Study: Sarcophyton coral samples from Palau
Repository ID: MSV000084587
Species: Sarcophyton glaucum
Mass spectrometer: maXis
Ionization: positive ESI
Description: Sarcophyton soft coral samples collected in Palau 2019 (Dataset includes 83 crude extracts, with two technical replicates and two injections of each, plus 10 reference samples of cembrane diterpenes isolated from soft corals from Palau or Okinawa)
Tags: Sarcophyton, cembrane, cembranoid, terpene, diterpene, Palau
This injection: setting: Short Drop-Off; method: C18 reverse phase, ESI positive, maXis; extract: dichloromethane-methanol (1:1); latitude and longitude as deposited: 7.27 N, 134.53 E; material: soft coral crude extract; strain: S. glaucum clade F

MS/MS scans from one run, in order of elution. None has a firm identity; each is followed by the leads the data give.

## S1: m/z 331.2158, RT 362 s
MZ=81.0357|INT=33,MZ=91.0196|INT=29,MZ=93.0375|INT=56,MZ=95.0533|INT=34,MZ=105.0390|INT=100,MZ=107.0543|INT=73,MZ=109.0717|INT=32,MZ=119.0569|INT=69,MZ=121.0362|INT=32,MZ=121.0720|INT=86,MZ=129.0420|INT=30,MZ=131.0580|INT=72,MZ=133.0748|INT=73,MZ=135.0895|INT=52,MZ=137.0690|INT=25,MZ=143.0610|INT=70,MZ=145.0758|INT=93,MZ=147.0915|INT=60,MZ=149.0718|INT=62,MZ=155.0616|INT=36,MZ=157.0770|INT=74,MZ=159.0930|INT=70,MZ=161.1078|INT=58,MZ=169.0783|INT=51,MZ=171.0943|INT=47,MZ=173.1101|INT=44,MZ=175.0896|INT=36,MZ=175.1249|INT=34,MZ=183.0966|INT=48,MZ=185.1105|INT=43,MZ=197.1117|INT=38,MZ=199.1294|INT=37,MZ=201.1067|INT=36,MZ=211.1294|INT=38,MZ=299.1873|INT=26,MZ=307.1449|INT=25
Low-mass fragments fit 161.1078 C10H13N2+, 145.0758 C9H9N2+.

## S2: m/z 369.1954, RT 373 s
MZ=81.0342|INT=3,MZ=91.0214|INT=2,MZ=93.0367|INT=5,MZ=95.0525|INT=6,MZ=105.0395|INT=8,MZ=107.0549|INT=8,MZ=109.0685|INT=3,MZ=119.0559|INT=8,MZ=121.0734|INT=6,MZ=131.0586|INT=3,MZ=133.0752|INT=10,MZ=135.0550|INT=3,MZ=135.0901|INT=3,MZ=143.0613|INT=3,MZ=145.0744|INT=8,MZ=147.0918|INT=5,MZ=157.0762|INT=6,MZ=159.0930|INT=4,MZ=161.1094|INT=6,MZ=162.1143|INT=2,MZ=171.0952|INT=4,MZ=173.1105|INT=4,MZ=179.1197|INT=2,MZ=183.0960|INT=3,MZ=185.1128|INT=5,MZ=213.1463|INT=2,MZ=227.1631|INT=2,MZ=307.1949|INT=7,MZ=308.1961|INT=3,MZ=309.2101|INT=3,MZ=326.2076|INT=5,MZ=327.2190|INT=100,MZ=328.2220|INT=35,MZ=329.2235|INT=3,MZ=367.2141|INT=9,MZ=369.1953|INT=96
Low-mass fragments fit 157.0762 C10H9N2+.

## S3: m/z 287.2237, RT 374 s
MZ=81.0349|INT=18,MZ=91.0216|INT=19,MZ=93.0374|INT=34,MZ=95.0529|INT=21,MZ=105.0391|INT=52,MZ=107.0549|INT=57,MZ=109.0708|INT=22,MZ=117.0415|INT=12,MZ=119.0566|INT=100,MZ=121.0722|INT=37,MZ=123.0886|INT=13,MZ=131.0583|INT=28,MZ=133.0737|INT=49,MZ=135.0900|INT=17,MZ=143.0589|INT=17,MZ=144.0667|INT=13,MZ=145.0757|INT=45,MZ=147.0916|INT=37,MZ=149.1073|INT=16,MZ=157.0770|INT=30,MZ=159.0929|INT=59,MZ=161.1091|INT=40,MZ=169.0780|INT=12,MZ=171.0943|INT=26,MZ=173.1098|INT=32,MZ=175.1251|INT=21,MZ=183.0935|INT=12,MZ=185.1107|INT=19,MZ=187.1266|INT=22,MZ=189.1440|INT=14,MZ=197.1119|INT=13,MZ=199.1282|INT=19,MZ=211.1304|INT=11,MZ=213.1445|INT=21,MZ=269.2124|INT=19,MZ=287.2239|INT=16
Losses from the precursor: H2O to 269.2124. Low-mass fragments fit 149.1073 C9H13N2+, 145.0757 C9H9N2+.
